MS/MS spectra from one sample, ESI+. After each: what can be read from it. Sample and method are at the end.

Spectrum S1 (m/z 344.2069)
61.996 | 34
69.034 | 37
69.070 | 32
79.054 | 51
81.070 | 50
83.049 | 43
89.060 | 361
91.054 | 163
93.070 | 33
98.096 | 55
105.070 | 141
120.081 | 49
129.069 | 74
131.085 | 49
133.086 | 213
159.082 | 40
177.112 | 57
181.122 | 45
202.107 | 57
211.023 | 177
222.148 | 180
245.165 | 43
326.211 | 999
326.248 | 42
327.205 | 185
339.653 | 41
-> Ion C17H30NO6+, likely [M+H]+ of C17H29NO6; structure open. This scan alone may not settle the call. Eluted at 136 s.

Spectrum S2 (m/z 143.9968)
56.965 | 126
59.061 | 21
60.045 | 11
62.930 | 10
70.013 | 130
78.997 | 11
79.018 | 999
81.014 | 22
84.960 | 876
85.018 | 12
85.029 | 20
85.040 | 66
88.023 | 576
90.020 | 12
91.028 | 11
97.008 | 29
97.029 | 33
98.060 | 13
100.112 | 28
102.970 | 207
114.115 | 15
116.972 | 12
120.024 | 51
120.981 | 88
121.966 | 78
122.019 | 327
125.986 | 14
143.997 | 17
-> By mass alone: 79.018 C5H3O+. Eluted at 138 s.

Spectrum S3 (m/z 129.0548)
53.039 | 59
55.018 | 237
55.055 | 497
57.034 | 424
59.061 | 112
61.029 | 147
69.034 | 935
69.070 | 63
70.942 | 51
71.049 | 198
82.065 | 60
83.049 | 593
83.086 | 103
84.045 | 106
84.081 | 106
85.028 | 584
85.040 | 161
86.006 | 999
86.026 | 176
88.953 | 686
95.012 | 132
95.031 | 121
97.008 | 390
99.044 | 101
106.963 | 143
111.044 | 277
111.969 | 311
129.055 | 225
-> Precursor loses H2O to 111.044, CH2O2 to 83.049, C2H4O2 to 69.034, C2H2O3 to 55.055. By mass alone: 85.028 C4H5O2+, 83.049 C5H7O+, 69.034 C4H5O+, 57.034 C3H5O+, 55.055 C4H7+. Eluted at 137 s.

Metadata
Source given for the study: environmental samples
Acquired on: Q Exactive
Preparation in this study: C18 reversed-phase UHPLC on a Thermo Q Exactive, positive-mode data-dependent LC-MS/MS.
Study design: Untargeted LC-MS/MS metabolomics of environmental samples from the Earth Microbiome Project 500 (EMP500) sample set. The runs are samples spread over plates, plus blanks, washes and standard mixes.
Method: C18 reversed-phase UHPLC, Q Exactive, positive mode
Title: EMP 500 Metabolomics
Accession: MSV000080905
